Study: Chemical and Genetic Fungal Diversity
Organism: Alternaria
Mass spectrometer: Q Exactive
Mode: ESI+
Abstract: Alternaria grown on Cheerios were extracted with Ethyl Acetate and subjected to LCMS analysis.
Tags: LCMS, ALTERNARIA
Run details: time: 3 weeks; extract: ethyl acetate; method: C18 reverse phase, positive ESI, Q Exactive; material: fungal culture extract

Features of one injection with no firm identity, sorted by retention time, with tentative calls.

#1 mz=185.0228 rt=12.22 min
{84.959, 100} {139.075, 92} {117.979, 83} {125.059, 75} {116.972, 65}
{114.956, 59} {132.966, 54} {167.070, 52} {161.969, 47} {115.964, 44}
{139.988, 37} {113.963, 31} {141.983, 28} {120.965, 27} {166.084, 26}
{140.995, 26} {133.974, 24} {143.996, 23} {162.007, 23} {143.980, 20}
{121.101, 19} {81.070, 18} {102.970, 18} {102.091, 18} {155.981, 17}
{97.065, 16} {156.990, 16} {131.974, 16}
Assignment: Likely inorganic or metal-containing ion. (p = 0.80)

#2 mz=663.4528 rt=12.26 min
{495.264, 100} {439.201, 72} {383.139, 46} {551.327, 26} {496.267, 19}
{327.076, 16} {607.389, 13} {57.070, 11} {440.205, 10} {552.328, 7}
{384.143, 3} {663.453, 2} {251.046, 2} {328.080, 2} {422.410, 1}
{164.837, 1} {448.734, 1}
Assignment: [M+H]+ of C42H63O4P; best candidate, uncertain: Tris(2,4-di-tert-butylphenyl)phosphate, CC(C)(C)c1ccc(OP(=O)(Oc2ccc(C(C)(C)C)cc2C(C)(C)C)Oc2ccc(C(C)(C)C)cc2C(C)(C)C)c(C(C)(C)C)c1. (p = 0.65).
Peak formulas, by exact mass: 57.070 = C4H9+ | 327.076 = C18H16O4P+ | 383.139 = C22H24O4P+ | 439.201 = C26H32O4P+ | 495.264 = C30H40O4P+ | 551.327 = C34H48O4P+ | 607.389 = C38H56O4P+ | 663.453 = precursor
Possible structures for C42H63O4P [M+H]+ (probability): Tris(2,4-di-tert-butylphenyl)phosphate, CC(C)(C)c1ccc(OP(=O)(Oc2ccc(C(C)(C)C)cc2C(C)(C)C)Oc2ccc(C(C)(C)C)cc2C(C)(C)C)c(C(C)(C)C)c1 (0.65) | other (0.35)

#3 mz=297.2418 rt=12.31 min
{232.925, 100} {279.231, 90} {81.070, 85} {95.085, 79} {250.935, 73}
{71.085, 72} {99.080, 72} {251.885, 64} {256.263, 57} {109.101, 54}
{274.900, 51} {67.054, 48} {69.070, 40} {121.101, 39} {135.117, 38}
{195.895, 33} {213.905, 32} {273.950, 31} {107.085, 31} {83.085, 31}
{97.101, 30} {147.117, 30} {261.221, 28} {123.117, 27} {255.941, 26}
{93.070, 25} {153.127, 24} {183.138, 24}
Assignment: Composition C18H33O3+; not identified further. (p = 1.00).
Peak formulas, by exact mass: 67.054 = C5H7+ | 69.070 = C5H9+ | 71.085 = C5H11+ | 81.070 = C6H9+ | 83.085 = C6H11+ | 93.070 = C7H9+ | 95.085 = C7H11+ | 97.101 = C7H13+ | 99.080 = C6H11O+ | 107.085 = C8H11+ | 109.101 = C8H13+ | 123.117 = C9H15+ | 135.117 = C10H15+ | 147.117 = C11H15+ | 153.127 = C10H17O+ | 183.138 = C11H19O2+ | 261.221 = C18H29O+ | 279.231 = C18H31O2+

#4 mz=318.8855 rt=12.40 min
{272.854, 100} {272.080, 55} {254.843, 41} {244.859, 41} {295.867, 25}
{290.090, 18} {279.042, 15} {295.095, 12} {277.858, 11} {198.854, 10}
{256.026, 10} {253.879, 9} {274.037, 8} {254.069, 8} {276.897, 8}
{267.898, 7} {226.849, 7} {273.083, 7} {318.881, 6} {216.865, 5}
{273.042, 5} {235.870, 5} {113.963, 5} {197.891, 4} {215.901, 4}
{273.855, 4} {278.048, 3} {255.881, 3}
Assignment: Likely inorganic or metal-containing ion. (p = 0.80)

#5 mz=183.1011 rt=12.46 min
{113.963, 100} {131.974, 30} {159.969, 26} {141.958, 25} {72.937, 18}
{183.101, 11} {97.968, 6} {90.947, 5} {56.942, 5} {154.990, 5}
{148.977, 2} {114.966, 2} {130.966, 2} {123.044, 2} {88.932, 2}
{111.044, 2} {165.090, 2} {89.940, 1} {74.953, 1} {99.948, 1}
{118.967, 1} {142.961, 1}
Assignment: Best ion formula, uncertain: C10H15O3+. Possibly formed in the source. Much of the strong signal is not assigned to this ion.

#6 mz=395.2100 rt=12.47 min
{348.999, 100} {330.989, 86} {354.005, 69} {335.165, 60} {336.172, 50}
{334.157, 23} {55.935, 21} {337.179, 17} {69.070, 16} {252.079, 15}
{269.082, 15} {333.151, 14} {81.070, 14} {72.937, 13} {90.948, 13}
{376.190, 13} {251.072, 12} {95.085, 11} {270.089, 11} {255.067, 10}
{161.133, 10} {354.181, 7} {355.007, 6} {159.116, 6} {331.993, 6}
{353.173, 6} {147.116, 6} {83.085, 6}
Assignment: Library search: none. Formula: undetermined. By mass alone: 159.116 C12H15+, 147.116 C11H15+, 95.085 C7H11+, 83.085 C6H11+, 81.070 C6H9+, 69.070 C5H9+.

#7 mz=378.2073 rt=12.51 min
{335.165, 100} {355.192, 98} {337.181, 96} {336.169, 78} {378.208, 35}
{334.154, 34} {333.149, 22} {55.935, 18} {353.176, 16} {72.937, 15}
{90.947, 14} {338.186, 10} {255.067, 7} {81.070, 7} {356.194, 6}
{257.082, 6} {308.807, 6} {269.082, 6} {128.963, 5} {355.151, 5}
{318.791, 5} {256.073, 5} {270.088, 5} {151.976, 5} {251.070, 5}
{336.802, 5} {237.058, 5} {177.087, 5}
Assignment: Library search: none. Formula: undetermined. Precursor loses C2H7N to 333.149. By mass alone: 81.070 C6H9+.
